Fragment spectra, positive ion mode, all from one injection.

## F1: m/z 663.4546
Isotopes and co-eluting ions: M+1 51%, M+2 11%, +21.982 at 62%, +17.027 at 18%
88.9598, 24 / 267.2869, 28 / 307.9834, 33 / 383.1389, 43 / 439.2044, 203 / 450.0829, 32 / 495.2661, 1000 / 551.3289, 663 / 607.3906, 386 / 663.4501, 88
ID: Likely Tris(2,4-di-tert-butylphenyl)phosphate, CC(C)(C)c1ccc(OP(=O)(Oc2ccc(C(C)(C)C)cc2C(C)(C)C)Oc2ccc(C(C)(C)C)cc2C(C)(C)C)c(C(C)(C)C)c1 (C42H63O4P, [M+H]+). RT = 749 s Energy setting: 25.

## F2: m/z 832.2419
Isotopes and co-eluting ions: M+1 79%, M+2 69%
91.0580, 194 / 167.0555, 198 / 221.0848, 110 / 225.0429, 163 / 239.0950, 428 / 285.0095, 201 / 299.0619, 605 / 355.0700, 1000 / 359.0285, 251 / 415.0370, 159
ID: Reads as siloxane background ion. Estimated probability 0.95. RT = 749 s Energy setting: 25.

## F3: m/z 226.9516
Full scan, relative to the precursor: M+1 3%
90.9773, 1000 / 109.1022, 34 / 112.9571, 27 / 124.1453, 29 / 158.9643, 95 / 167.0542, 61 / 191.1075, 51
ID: Likely salt cluster ion: C3HO4F3Na3+. Estimated probability 0.97. RT = 750 s Energy setting: 25.

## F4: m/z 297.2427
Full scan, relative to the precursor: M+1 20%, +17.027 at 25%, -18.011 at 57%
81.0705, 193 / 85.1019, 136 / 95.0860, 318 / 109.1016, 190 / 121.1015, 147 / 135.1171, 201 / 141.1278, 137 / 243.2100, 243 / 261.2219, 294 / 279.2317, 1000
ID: Composition C18H33O3+; not identified further. Estimated probability 1.00. RT = 751 s Energy setting: 25.

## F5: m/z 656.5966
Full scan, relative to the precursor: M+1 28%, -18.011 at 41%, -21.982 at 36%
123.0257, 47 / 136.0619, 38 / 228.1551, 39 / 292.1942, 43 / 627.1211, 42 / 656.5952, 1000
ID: Composition C41H79NNaO3+; not identified further. This ion alone may not settle the call. RT = 751 s Energy setting: 25.

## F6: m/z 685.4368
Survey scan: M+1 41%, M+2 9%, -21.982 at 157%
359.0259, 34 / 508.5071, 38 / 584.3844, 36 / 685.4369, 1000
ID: Composition C42H63NaO4P+; not identified further. This ion alone may not settle the call. RT = 752 s Energy setting: 25.

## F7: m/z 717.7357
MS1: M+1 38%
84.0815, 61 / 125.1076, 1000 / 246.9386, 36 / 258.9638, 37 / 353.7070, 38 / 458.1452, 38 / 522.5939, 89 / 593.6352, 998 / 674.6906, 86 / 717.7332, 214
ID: Ranked ion formulas (unconfirmed): C46H93N4O+ (56% of fragment height). By mass alone: 125.1076 C7H13N2+, 84.0815 C5H10N+. RT = 754 s Energy setting: 25.

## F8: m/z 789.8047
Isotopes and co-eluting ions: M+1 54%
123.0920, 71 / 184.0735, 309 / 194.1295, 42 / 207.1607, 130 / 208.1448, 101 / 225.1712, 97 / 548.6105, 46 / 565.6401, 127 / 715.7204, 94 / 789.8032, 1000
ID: By mass alone: 123.0920 C7H11N2+. RT = 754 s Energy setting: 25.

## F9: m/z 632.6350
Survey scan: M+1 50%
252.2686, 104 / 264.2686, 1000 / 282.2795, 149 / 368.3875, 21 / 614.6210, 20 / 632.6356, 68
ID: Composition C42H82NO2+; not identified further. RT = 755 s Energy setting: 25.

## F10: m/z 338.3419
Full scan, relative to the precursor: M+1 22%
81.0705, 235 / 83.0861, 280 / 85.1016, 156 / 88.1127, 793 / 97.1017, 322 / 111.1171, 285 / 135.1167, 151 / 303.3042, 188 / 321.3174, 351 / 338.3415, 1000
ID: Fragments: 321.3174 C22H41O+, 111.1171 C8H15+, 97.1017 C7H13+, 88.1127 C5H14N+. Probably FA 22:1 amide, C22H43NO, as [M+H]+. Estimated probability 0.83. RT = 755 s Energy setting: 25.

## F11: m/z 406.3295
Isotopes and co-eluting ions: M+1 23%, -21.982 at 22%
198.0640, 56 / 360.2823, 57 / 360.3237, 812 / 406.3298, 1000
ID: Composition C23H45NNaO3+; not identified further. RT = 755 s Energy setting: 25.

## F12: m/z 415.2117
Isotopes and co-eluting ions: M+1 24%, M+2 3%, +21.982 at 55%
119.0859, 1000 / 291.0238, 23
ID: Best ion formula, uncertain: C24H31O6+. Estimated probability 0.59. RT = 757 s Energy setting: 25.
Ranked candidates for C24H30O6 [M+H]+: Dimethyldibenzylidene sorbitol, Cc1ccc(C2OC3COC(c4ccc(C)c(C)c4)OC3C(C(O)CO)O2)cc1C, p=0.30; CCc1ccc(C2OC3COC(c4ccc(CC)cc4)OC3C(C(O)CO)O2)cc1, p=0.04; none of these, p=0.66

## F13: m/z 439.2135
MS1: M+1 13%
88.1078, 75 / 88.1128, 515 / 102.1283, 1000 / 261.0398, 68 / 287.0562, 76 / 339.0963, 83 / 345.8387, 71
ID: By mass alone: 102.1283 C6H16N+, 88.1128 C5H14N+. RT = 757 s Energy setting: 25.

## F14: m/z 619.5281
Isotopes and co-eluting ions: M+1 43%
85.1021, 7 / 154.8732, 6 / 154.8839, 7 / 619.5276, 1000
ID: Composition C37H72NaO5+; not identified further. A better scan would help confirm this. RT = 758 s Energy setting: 25.

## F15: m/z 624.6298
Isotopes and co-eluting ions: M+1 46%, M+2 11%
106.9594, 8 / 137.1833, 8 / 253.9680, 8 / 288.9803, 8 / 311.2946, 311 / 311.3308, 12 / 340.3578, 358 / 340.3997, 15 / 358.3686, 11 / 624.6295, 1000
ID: Composition C40H82NO3+; not identified further. RT = 758 s Energy setting: 25.

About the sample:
Species: Homo sapiens
MS platform: Thermo Q Exactive Orbitrap
Extract: methanol-chloroform lipid extraction
Genotype: STBD1 knockdown (shSTBD1)
Strain: RCC4
Material: renal cancer cells
Method: positive ion mode
Medium: DMEM with 10% fetal bovine serum
Project: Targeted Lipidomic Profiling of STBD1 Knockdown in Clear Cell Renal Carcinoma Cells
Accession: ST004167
